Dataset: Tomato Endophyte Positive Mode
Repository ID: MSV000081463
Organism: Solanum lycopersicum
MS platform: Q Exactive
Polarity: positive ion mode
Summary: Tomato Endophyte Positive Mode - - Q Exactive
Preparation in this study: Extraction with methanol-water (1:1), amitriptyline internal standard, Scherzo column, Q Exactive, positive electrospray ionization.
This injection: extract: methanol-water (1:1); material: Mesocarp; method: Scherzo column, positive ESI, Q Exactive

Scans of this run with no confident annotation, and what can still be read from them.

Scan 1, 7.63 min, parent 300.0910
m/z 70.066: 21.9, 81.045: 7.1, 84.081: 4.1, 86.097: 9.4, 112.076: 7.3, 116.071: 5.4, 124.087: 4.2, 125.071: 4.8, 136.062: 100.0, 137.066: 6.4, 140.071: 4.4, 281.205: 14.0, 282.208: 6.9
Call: By mass alone: 136.062 C5H6N5+, 116.071 C5H10NO2+, 112.076 C6H10NO+, 86.097 C5H12N+, 81.045 C4H5N2+, 70.066 C4H8N+. Possible markers: 136.062 (protonated adenine), 70.066 (proline immonium). No confident formula. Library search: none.

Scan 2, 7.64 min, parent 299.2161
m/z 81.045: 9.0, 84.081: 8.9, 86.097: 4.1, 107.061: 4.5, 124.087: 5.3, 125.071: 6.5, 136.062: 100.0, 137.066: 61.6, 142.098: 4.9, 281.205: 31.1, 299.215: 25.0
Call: Tentative composition C15H28N3O3+. The selected precursor is its M+1 isotope peak.

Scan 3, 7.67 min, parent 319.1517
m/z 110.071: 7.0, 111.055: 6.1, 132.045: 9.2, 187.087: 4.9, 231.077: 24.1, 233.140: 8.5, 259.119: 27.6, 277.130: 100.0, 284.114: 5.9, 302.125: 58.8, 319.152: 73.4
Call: Losses from the precursor: NH3 to 302.125. Ranked ion formulas (unconfirmed): C14H19N6O3+ (100% of fragment height); C13H23N2O7+ (79% of fragment height). If right, neutral C14H18N6O3, [M+H]+. Under C14H19N6O3+: assigned ions: 302.125 C14H16N5O3+, 284.114 C14H14N5O2+, 277.130 C13H17N4O3+, 259.119 C13H15N4O2+, 233.140 C12H17N4O+, 231.077 C12H11N2O3+, 187.087 C11H11N2O+, 132.045 C8H6NO+, 111.055 C5H7N2O+, 110.071 C5H8N3+. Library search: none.

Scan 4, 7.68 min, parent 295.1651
m/z 72.081: 4.9 [C4H10N+], 89.107: 4.2 [C4H13N2+], 91.054: 11.4 [C7H7+], 119.049: 26.1 [C8H7O+], 136.076: 35.0 [C8H10NO+], 147.044: 24.2 [C9H7O2+], 175.039: 57.3, 207.066: 100.0 [C11H11O4+], 278.139: 4.9 [C15H20NO4+], 295.165: 12.0 [precursor]
Call: Tentatively Sinapoylputrescine, COc1cc(C=CC(=O)NCCCCN)cc(OC)c1O (C15H22N2O4, [M+H]+).
Ranked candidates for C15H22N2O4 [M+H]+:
  64% Sinapoylputrescine, COc1cc(C=CC(=O)NCCCCN)cc(OC)c1O
  36% something else

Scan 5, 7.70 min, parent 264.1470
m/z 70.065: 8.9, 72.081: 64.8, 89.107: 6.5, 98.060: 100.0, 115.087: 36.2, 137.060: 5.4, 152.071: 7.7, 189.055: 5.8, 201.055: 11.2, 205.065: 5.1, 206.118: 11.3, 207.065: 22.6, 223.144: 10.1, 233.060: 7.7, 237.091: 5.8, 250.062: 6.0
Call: By mass alone: 115.087 C5H11N2O+, 98.060 C5H8NO+, 89.107 C4H13N2+, 72.081 C4H10N+, 70.065 C4H8N+. No confident formula. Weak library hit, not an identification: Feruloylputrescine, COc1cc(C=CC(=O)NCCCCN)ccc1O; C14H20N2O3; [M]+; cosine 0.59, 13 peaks.

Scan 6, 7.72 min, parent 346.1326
m/z 70.066: 22.2 [C4H8N+], 72.081: 34.6 [C4H10N+], 82.065: 11.8 [C5H8N+], 83.049: 55.7 [C5H7O+], 84.045: 9.1 [C4H6NO+], 86.097: 100.0 [C5H12N+], 88.039: 6.5 [C3H6NO2+], 91.054: 11.8 [C7H7+], 97.011: 21.3 [C5H5S+], 104.071: 10.5 [C4H10NO2+], 105.070: 12.8 [C8H9+], 110.071: 6.3, 117.070: 10.6 [C9H9+], 119.086: 26.8 [C9H11+], 120.081: 7.0 [C8H10N+], 122.027: 27.7 [C3H8NO2S+], 129.070: 18.0 [C10H9+], 133.101: 6.8 [C10H13+], 134.081: 8.1 [C5H12NO3+], 143.086: 18.5 [C11H11+], 147.081: 58.9 [C10H11O+], 156.077: 7.4, 161.096: 17.1 [C11H13O+], 165.091: 15.0 [C10H13O2+], 185.165: 15.6, 186.058: 26.5 [C8H12NO2S+], 189.091: 23.5 [C12H13O2+], 195.102: 9.0 [C11H15O3+], 197.129: 6.5, 199.181: 11.3, 207.102: 73.3 [C12H15O3+], 207.135: 8.5, 215.139: 11.8, 225.112: 27.2 [C12H17O4+], 328.121: 28.4 [C15H22NO5S+], 346.134: 12.3 [precursor]
Call: Likely formula C15H23NO6S ([M+H]+, ion C15H24NO6S+). This scan alone may not settle the call.

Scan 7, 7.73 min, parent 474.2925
m/z 81.045: 5.4 [C4H5N2+], 84.081: 29.4 [C5H10N+], 86.097: 100.0 [C5H12N+], 114.055: 4.8 [C5H8NO2+], 124.087: 5.0 [C6H10N3+], 125.071: 4.8 [C6H9N2O+], 129.102: 12.8 [C6H13N2O+], 142.098: 4.7 [C6H12N3O+], 144.102: 33.0 [C7H14NO2+], 161.129: 30.1 [C7H17N2O2+], 173.129: 10.6 [C8H17N2O2+], 183.077: 5.3 [C8H11N2O3+], 201.087: 7.8 [C8H13N2O4+], 268.165: 5.2 [C13H22N3O3+], 274.213: 6.2 [C13H28N3O3+], 294.217: 15.0 [C16H28N3O2+], 296.160: 6.2 [C14H22N3O4+], 312.228: 20.0 [C16H30N3O3+], 474.293: 61.4 [precursor]
Call: Likely formula C21H39N5O7 ([M+H]+, ion C21H40N5O7+).

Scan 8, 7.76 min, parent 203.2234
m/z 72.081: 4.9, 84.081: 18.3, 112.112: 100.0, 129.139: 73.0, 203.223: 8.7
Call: Best structure, with high confidence: Spermine, NCCCNCCCCNCCCN (C10H26N4, [M+H]+). Much of the strong signal is not assigned to this ion.

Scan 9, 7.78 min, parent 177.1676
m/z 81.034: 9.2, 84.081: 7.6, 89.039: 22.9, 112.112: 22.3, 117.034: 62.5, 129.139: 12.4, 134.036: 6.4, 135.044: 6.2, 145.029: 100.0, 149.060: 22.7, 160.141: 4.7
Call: No confident formula. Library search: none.

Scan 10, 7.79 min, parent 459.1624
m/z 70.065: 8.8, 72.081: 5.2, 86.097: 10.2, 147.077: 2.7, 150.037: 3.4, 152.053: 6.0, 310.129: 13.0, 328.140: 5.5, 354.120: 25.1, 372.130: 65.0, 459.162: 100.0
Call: By mass alone: 86.097 C5H12N+, 72.081 C4H10N+, 70.065 C4H8N+. Possible markers: 86.097 (leucine or isoleucine immonium). Ranked ion formulas (unconfirmed): C20H31N2O6S2+ (100% of fragment height). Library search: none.

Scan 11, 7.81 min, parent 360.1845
m/z 81.070: 11.9 [C6H9+], 86.097: 14.8 [C5H12N+], 91.054: 11.5 [C7H7+], 93.070: 11.0 [C7H9+], 95.086: 11.0 [C7H11+], 105.070: 32.1 [C8H9+], 117.070: 10.6 [C9H9+], 119.086: 30.8 [C9H11+], 121.065: 17.1 [C8H9O+], 122.027: 12.6 [C3H8NO2S+], 129.070: 14.8 [C10H9+], 131.086: 28.4 [C10H11+], 133.101: 18.1 [C10H13+], 143.086: 94.4 [C11H11+], 145.101: 33.2 [C11H13+], 147.081: 16.5 [C10H11O+], 147.117: 16.6 [C11H15+], 155.086: 17.4 [C12H11+], 157.101: 53.6 [C12H13+], 159.117: 15.6 [C12H15+], 161.096: 11.5 [C11H13O+], 161.133: 10.8 [C12H17+], 173.133: 13.4 [C13H17+], 175.112: 13.2 [C12H15O+], 175.148: 35.6 [C13H19+], 177.055: 15.3 [C10H9O3+], 183.117: 31.9 [C14H15+], 185.133: 100.0 [C14H17+], 201.127: 21.3 [C14H17O+], 203.143: 78.7 [C14H19O+], 217.105: 27.2 [C14H17S+], 221.154: 28.4 [C14H21O2+], 235.115: 22.9 [C14H19OS+], 306.152: 15.9 [C17H24NO2S+], 324.163: 10.9 [C17H26NO3S+], 342.174: 26.9 [C17H28NO4S+]
Call: Tentative composition C17H30NO5S+.

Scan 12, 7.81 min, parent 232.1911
m/z 70.066: 4.9 [C4H8N+], 73.029: 5.4 [C3H5O2+], 79.054: 5.3 [C6H7+], 81.070: 27.2 [C6H9+], 83.086: 10.8 [C6H11+], 87.044: 5.5 [C4H7O2+], 91.054: 4.4 [C7H7+], 93.070: 5.8 [C7H9+], 95.086: 35.5 [C7H11+], 97.065: 4.7 [C6H9O+], 97.101: 4.4 [C7H13+], 105.070: 5.4 [C8H9+], 109.101: 9.1 [C8H13+], 119.086: 8.4 [C9H11+], 133.101: 5.1 [C10H13+], 135.117: 4.2 [C10H15+], 161.133: 11.3 [C12H17+], 178.160: 4.1 [C12H20N+], 196.170: 30.2 [C12H22NO+], 196.206: 16.4, 214.181: 100.0 [C12H24NO2+], 214.216: 44.5, 232.191: 57.4 [precursor]
Call: Likely formula C12H25NO3 ([M+H]+, ion C12H26NO3+).

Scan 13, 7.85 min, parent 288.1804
m/z 70.065: 11.1 [C4H8N+], 72.081: 7.1 [C4H10N+], 79.055: 7.4 [C6H7+], 81.070: 8.5 [C6H9+], 84.045: 5.9 [C4H6NO+], 84.081: 4.9 [C5H10N+], 86.060: 29.2 [C4H8NO+], 86.097: 14.5 [C5H12N+], 87.044: 23.9 [C4H7O2+], 93.070: 8.8 [C7H9+], 98.060: 100.0 [C5H8NO+], 121.101: 14.1 [C9H13+], 126.055: 24.9 [C6H8NO2+], 129.102: 6.9, 131.086: 5.1 [C10H11+], 139.112: 4.9 [C9H15O+], 142.086: 4.9 [C7H12NO2+], 146.118: 9.9 [C7H16NO2+], 149.096: 23.1 [C10H13O+], 154.087: 9.0 [C8H12NO2+], 166.123: 7.6 [C10H16NO+], 184.133: 12.2 [C10H18NO2+], 206.154: 10.0 [C13H20NO+], 224.165: 10.9 [C13H22NO2+], 234.149: 8.6 [C14H20NO2+], 252.160: 74.7 [C14H22NO3+], 288.180: 100.0 [precursor]
Call: Likely formula C14H25NO5 ([M+H]+, ion C14H26NO5+).

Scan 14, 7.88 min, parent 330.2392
m/z 70.066: 22.3 [C4H8N+], 72.081: 53.9 [C4H10N+], 86.097: 100.0 [C5H12N+], 91.054: 4.5 [C7H7+], 119.049: 4.2 [C8H7O+], 120.081: 4.8 [C8H10N+], 136.062: 57.4, 136.076: 26.3 [C8H10NO+], 137.079: 20.5, 157.097: 5.8 [C7H13N2O2+], 185.165: 60.1 [C10H21N2O+], 213.160: 27.1 [C11H21N2O2+], 217.155: 6.4 [C10H21N2O3+], 231.171: 5.6 [C11H23N2O3+], 241.064: 5.0, 243.170: 5.1 [C12H23N2O3+]
Call: Likely formula C16H31N3O4 ([M+H]+, ion C16H32N3O4+).
Ranked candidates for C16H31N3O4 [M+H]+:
  11% Leu-Val-Val, CC(C)CC(N)C(=O)NC(C(=O)NC(C(=O)O)C(C)C)C(C)C
  5% Ile-Val-Val, CCC(C)C(N)C(=O)NC(C(=O)NC(C(=O)O)C(C)C)C(C)C
  5% Val-Ile-Val, CCC(C)C(NC(=O)C(N)C(C)C)C(=O)NC(C(=O)O)C(C)C
  3% Val-Leu-Val, CC(C)CC(NC(=O)C(N)C(C)C)C(=O)NC(C(=O)O)C(C)C
  76% something else

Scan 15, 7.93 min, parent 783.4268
m/z 70.066: 100.0 [C4H8N+], 72.081: 11.5 [C4H10N+], 131.082: 4.8 [C5H11N2O2+], 141.102: 8.9 [C7H13N2O+], 144.066: 4.7 [C6H10NO3+], 162.076: 15.6 [C6H12NO4+], 169.098: 10.0 [C8H13N2O2+], 169.134: 89.4 [C9H17N2O+], 197.129: 51.0 [C10H17N2O2+], 256.129: 6.2 [C11H18N3O4+], 261.144: 7.0 [C11H21N2O5+], 268.166: 17.7 [C13H22N3O3+], 337.187: 8.5, 355.200: 5.5, 358.198: 57.6, 408.224: 10.4, 426.235: 13.1, 429.235: 11.2, 625.357: 14.1
Call: Likely formula C35H58N8O12 ([M+H]+, ion C35H59N8O12+). Class: Polypeptides.

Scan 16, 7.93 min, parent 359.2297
m/z 70.065: 6.1 [C4H8N+], 86.097: 100.0 [C5H12N+], 87.055: 5.2 [C3H7N2O+], 141.102: 7.4 [C7H13N2O+], 143.118: 9.0 [C7H15N2O+], 155.118: 5.1 [C8H15N2O+], 166.087: 7.5 [C9H12NO2+], 183.113: 8.7 [C9H15N2O2+], 189.124: 7.0 [C8H17N2O3+], 200.140: 14.9 [C9H18N3O2+], 211.108: 4.8 [C10H15N2O3+], 212.092: 6.9 [C10H14NO4+], 228.135: 17.2 [C10H18N3O3+], 229.119: 6.3 [C10H17N2O4+], 246.145: 9.9 [C10H20N3O4+]
Call: [M+H]+ of C16H30N4O5; a weak lead is Leu-Asn-Ile, CCC(C)C(NC(=O)C(CC(N)=O)NC(=O)C(N)CC(C)C)C(=O)O or something close to it.
Ranked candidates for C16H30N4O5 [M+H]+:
  17% Leu-Asn-Ile, CCC(C)C(NC(=O)C(CC(N)=O)NC(=O)C(N)CC(C)C)C(=O)O
  12% Ile-Asn-Ile, CCC(C)C(N)C(=O)NC(CC(N)=O)C(=O)NC(C(=O)O)C(C)CC
  7% Ile-Asn-Leu, CCC(C)C(N)C(=O)NC(CC(N)=O)C(=O)NC(CC(C)C)C(=O)O
  6% Leu-Asn-Leu, CC(C)CC(N)C(=O)NC(CC(N)=O)C(=O)NC(CC(C)C)C(=O)O
  58% something else
